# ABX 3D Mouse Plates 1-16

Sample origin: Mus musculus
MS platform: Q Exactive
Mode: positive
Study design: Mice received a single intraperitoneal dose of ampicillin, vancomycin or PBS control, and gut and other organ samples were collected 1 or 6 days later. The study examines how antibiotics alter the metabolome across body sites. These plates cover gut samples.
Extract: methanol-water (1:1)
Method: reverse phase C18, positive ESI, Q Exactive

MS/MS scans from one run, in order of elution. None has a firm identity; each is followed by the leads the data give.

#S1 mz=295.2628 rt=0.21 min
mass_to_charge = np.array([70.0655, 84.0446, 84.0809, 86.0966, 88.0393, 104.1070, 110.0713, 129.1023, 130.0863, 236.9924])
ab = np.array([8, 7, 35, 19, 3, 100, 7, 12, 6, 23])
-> Fragments with one fitting formula: 86.0966 C5H12N+, 84.0809 C5H10N+, 84.0446 C4H6NO+, 70.0655 C4H8N+. Possible markers: 86.0966 (leucine or isoleucine immonium), 84.0809 (lysine or pipecolate immonium).

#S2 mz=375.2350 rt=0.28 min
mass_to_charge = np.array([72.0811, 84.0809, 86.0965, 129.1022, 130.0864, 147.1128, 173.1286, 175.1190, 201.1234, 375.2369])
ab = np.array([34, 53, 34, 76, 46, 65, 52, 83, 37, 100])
assignment = ["C4H10N+", "C5H10N+", "C5H12N+", "C6H13N2O+", "C6H12NO2+", "C6H15N2O2+", "C8H17N2O2+", "C6H15N4O2+", "C9H17N2O3+", "C15H31N6O5+ precursor"]
-> C15H31N6O5+; most likely C15H30N6O5 as [M+H]+. No structure assigned. A better scan would help confirm this. (p = 0.81)

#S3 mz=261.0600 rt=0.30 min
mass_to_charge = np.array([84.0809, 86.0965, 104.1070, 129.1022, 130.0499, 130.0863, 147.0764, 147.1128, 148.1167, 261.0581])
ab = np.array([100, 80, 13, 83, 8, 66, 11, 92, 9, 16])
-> Fragments with one fitting formula: 130.0499 C5H8NO3+.

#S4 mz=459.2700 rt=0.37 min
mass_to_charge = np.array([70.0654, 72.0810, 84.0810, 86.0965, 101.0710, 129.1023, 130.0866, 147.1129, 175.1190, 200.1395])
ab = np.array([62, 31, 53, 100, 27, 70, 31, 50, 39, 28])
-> Fragments with one fitting formula: 147.1129 C6H15N2O2+, 130.0866 C6H12NO2+, 129.1023 C6H13N2O+, 101.0710 C4H9N2O+, 86.0965 C5H12N+, 84.0810 C5H10N+, 72.0810 C4H10N+, 70.0654 C4H8N+. Possible markers: 86.0965 (leucine or isoleucine immonium), 84.0810 (lysine or pipecolate immonium), 70.0654 (proline immonium).

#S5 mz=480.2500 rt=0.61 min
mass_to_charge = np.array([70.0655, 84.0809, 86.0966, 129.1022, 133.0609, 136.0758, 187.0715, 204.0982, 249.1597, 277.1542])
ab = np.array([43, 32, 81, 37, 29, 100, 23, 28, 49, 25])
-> Fragments with one fitting formula: 136.0758 C8H10NO+, 129.1022 C6H13N2O+, 86.0966 C5H12N+, 84.0809 C5H10N+, 70.0655 C4H8N+. Possible markers: 136.0758 (tyrosine immonium), 86.0966 (leucine or isoleucine immonium), 84.0809 (lysine or pipecolate immonium). Formula candidates: C27H34N3O5+ (score 0.09, explains 97%).

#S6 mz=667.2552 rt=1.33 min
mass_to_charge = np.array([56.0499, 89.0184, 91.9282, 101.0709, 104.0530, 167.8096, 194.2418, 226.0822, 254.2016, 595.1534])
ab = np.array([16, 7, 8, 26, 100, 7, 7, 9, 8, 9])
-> Fragments with one fitting formula: 101.0709 C4H9N2O+, 56.0499 C3H6N+.

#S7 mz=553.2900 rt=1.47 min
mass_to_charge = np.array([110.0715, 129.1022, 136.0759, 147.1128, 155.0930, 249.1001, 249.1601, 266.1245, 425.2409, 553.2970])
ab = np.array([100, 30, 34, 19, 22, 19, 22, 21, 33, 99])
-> Fragments with one fitting formula: 147.1128 C6H15N2O2+, 136.0759 C8H10NO+, 110.0715 C5H8N3+. Possible markers: 136.0759 (tyrosine immonium), 110.0715 (histidine immonium).

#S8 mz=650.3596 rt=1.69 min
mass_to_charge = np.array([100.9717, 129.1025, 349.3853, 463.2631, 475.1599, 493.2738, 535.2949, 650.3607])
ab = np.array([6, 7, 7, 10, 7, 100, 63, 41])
assignment = ["", "C6H13N2O+", "", "", "", "", "C22H40N8NaO6+", "C27H49N9NaO8+ precursor"]
-> Tentative composition C27H49N9NaO8+. Another ion of the same compound would help confirm this. (p = 0.54)
